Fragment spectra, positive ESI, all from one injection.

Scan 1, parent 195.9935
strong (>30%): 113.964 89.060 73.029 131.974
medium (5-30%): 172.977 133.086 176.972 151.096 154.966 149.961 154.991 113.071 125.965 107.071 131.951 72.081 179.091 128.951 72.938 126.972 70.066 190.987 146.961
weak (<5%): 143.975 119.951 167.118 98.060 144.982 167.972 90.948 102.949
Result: Likely inorganic or metal-containing ion. Estimated probability 0.80. Retention time: 138 s.

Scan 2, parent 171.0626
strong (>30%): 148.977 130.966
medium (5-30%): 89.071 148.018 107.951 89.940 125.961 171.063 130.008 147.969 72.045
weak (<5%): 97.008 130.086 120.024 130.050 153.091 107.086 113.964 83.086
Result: Tentative composition C6H12NaO4+. This spectrum alone may not be enough to confirm it. Some main peaks are unassigned, so the spectrum may be mixed. Retention time: 140 s.

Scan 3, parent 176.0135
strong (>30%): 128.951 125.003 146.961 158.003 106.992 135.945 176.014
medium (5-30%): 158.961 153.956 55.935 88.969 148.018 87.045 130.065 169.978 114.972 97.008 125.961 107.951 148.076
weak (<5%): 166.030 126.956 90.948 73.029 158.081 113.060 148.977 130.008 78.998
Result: Losses from the precursor: H2O to 158.003, CO to 148.018. Retention time: 141 s.

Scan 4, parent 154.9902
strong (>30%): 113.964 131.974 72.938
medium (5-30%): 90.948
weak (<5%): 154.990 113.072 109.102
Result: Likely inorganic or metal-containing ion. Estimated probability 0.80. Retention time: 141 s.

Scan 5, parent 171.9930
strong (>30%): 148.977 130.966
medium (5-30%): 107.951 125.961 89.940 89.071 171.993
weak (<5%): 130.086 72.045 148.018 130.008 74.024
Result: Likely inorganic or metal-containing ion. Estimated probability 0.80. Retention time: 142 s.

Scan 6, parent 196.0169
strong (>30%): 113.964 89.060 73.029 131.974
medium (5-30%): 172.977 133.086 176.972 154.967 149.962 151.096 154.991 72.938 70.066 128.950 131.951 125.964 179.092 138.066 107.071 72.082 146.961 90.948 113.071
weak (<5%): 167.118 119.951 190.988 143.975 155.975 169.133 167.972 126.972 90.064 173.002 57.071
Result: Reads as iron adduct ion (FeC6H10N3O+). Estimated probability 0.90. Retention time: 143 s.

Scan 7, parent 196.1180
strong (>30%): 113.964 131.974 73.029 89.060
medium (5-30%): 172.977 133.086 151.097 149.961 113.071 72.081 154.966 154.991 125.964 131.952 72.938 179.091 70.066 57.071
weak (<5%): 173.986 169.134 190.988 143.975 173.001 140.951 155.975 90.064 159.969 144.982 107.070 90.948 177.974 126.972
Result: Assigned ions: 179.091 C7H15O5+, 151.097 C6H15O4+, 133.086 C6H13O3+, 89.060 C4H9O2+, 73.029 C3H5O2+, 57.071 C4H9+. The ion is C7H18NO5+. Some main peaks are unassigned, so the spectrum may be mixed. Retention time: 144 s.

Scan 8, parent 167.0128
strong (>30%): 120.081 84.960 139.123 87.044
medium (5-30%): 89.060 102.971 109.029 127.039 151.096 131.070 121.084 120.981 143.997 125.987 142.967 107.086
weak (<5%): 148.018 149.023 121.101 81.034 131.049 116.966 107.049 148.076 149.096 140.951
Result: Low-mass fragments fit 87.044 C4H7O2+. Retention time: 144 s.

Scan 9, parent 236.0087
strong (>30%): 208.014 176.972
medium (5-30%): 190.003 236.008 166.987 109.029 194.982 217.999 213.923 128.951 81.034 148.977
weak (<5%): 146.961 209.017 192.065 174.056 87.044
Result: Likely inorganic or metal-containing ion. Estimated probability 0.80. Retention time: 145 s.

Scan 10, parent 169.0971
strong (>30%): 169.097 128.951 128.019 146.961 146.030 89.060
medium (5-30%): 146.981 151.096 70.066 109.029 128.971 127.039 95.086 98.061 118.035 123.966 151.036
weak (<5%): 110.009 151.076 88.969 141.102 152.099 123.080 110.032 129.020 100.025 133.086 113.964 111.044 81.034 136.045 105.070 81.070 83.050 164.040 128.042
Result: Assigned ions: 109.029 C6H5O2+, 70.066 C4H8N+. Tentative composition C8H13N2O2+. Some main peaks are unassigned, so the spectrum may be mixed. Retention time: 145 s.

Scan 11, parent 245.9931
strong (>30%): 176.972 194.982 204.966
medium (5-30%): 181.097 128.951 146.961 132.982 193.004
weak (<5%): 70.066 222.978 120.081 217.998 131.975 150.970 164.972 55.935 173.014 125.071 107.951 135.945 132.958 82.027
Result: Likely inorganic or metal-containing ion. Estimated probability 0.80. Retention time: 145 s.

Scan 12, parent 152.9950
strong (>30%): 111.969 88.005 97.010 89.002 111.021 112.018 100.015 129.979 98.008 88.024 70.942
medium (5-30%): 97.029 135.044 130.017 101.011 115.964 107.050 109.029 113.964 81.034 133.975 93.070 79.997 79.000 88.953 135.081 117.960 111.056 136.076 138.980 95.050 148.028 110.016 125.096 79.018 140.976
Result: No confident match or formula. Retention time: 146 s.

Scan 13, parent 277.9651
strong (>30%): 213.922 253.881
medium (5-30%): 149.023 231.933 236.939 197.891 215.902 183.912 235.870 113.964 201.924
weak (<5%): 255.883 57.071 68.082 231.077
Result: Likely inorganic or metal-containing ion. Estimated probability 0.80. Retention time: 146 s.

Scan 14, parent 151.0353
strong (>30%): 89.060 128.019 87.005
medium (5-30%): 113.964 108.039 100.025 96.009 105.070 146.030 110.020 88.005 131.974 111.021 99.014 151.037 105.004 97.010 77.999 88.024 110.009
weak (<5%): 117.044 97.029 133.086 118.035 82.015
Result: Unassigned. Retention time: 146 s.

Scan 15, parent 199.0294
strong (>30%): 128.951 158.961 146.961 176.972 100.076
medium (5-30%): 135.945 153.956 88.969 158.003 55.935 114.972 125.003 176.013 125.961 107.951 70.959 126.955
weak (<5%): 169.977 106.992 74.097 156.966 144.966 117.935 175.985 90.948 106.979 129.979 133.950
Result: Likely inorganic or metal-containing ion. Estimated probability 0.80. Retention time: 146 s.

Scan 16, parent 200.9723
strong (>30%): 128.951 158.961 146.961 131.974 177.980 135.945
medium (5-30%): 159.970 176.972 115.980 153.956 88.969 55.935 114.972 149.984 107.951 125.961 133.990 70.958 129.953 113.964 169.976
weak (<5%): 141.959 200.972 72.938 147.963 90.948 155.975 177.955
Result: Reads as iron adduct ion (FeC5H7NO4+). Estimated probability 0.97. Retention time: 146 s.

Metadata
Listed for the study as a whole: Maribacter ulvicola strain DSM 15366, Algoriphagus sp. PR1, Zobellia uliginosa, Labrenzia sp. 011
Preparation in this study: Cultures in marine broth; SPE extraction eluted with 20, 50 and 100% methanol; analysed by high-resolution ESI LC-MS/MS.
Medium: marine broth
Extract: SPE with methanol steps (20, 50, 100%)
Study: SPE extracts of four marine bacteria cultured in marine broth
Keywords: Marine bacteria
